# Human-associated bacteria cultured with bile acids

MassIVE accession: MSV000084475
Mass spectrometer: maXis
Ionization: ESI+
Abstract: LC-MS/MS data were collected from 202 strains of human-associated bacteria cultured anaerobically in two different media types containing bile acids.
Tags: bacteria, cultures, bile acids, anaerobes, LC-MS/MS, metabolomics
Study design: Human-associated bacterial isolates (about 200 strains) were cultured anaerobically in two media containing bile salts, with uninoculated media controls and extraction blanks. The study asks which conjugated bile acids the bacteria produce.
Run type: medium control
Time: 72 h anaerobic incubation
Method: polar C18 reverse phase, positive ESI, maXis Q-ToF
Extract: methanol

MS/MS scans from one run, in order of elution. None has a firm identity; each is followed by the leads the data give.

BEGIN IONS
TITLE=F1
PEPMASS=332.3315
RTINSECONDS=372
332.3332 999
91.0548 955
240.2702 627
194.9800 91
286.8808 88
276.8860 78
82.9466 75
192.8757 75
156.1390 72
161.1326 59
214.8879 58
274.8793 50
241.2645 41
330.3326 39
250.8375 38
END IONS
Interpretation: [M]+ of C23H42N; probably Benzyl-dimethyl-tetradecylammonium, CCCCCCCCCCCCCC[N+](C)(C)Cc1ccccc1 or a near isomer. Class: Benzene and substituted derivatives.
Annotated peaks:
  91.0548 C7H7+
  161.1326 C12H17+
  240.2702 C16H34N+ (loss of C7H8)
  332.3332 C23H42N+ (precursor)
Possible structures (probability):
  Benzyl-dimethyl-tetradecylammonium, CCCCCCCCCCCCCC[N+](C)(C)Cc1ccccc1 as [M]+: 0.33
  Piptamine(antibiotic), CCCCCCCCCCCCCCCN(C)Cc1ccccc1 as [M+H]+: 0.03
  not listed: 0.64

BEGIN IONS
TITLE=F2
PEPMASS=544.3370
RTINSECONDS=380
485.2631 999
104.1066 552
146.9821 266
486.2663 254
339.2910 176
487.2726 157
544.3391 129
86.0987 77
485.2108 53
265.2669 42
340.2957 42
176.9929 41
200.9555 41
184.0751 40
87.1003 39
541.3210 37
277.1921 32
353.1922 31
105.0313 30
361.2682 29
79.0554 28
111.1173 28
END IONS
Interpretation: Composition C26H52NNaO7P+; not identified further. A better scan would help confirm this.

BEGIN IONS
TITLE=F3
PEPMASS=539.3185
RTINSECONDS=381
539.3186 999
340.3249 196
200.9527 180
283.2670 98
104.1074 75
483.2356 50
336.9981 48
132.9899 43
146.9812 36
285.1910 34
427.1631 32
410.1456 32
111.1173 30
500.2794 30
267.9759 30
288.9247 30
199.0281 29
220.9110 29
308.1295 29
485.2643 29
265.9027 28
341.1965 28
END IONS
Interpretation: Low-mass fragments fit 111.1173 C8H15+, 104.1074 C5H14NO+. Possible markers: 104.1074 (choline). No formula scored well. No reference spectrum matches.

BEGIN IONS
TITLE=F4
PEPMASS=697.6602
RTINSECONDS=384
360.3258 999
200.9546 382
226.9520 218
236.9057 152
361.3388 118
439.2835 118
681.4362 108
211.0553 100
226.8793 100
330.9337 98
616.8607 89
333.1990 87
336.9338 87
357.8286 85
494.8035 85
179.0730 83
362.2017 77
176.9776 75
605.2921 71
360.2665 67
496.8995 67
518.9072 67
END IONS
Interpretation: Composition C44H86N2NaO2+; not identified further. A better scan would help confirm this. Some main peaks are unassigned, so the spectrum may be mixed.

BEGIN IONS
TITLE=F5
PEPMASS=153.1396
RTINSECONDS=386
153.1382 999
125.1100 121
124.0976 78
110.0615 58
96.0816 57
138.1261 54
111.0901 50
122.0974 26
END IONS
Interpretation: Composition C9H17N2+; not identified further. A better scan would help confirm this.

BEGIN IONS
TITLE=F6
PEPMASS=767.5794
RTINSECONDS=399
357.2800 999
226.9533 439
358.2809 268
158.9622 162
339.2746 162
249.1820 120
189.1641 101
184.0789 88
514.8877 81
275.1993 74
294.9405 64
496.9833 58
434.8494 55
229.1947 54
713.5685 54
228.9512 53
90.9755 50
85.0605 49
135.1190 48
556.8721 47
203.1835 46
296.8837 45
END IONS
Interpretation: C48H79O7+; most likely C48H78O7 as [M+H]+. No structure assigned.

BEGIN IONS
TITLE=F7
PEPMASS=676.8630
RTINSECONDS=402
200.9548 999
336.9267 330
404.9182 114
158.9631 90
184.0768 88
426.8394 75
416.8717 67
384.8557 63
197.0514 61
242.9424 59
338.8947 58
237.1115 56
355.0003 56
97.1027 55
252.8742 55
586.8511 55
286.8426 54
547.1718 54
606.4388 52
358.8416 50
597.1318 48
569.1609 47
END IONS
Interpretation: Reads as inorganic or metal-containing ion. A better scan would help confirm this.

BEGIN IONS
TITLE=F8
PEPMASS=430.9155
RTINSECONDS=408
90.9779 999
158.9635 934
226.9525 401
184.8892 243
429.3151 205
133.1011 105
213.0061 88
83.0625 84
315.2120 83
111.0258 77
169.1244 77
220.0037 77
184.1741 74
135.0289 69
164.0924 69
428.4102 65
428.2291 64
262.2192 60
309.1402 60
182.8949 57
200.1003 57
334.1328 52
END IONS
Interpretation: Reads as inorganic or metal-containing ion.

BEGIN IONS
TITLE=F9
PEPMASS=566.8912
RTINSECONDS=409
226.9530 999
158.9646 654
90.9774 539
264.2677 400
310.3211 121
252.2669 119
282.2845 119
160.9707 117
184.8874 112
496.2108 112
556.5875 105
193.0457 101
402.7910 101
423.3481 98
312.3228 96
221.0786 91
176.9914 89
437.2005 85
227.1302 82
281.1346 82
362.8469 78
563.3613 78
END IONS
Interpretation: Reads as inorganic or metal-containing ion. A better scan would help confirm this.

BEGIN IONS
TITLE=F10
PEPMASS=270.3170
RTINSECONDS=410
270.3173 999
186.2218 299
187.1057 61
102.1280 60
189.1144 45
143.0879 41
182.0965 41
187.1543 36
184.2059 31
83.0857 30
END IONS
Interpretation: Composition C18H40N+; not identified further. Class: Organonitrogen compounds. A better scan would help confirm this.
Annotated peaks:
  83.0857 C6H11+
  102.1280 C6H16N+
  186.2218 C12H28N+ (loss of C6H12)
  270.3173 C18H40N+ (precursor)

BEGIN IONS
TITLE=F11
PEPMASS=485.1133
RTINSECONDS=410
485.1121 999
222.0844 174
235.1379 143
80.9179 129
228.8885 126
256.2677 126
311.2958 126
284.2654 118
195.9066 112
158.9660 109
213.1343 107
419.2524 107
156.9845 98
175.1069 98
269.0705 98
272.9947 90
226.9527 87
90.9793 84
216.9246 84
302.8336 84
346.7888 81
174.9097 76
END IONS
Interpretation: Tentative composition C23H21F3N2NaO3S+. Another ion of the same compound would help confirm this.

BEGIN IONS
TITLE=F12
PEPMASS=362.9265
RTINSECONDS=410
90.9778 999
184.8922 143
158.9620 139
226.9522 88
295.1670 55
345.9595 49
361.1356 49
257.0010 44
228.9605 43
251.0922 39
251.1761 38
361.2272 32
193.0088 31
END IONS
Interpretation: Reads as inorganic or metal-containing ion.

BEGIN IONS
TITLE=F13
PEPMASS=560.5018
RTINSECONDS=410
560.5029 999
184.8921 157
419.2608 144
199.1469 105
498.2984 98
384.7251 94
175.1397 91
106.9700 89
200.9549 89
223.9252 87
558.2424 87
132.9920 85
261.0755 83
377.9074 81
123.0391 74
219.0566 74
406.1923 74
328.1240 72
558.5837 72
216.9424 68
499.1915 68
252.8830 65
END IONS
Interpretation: Composition C34H67NNaO3+; not identified further. Another ion of the same compound would help confirm this.

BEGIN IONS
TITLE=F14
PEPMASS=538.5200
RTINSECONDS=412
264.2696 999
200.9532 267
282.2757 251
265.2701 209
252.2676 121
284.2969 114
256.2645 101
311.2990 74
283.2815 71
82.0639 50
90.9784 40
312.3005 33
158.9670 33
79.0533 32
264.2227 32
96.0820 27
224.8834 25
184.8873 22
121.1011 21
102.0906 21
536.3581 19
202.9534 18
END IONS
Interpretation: Tentatively the lipid Cer 34:1;O2 (C34H67NO3, [M+H]+). A better scan would help confirm this.
Annotated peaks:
  256.2645 C16H34NO+
  264.2696 C18H34N+
  284.2969 C18H38NO+

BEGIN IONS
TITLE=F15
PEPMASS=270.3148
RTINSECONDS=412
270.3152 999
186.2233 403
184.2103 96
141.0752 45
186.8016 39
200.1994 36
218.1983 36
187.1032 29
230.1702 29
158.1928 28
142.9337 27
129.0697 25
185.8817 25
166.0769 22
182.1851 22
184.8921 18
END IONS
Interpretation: Candidate ion formulas, none certain: C18H40N+ (25% of fragment height). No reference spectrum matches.
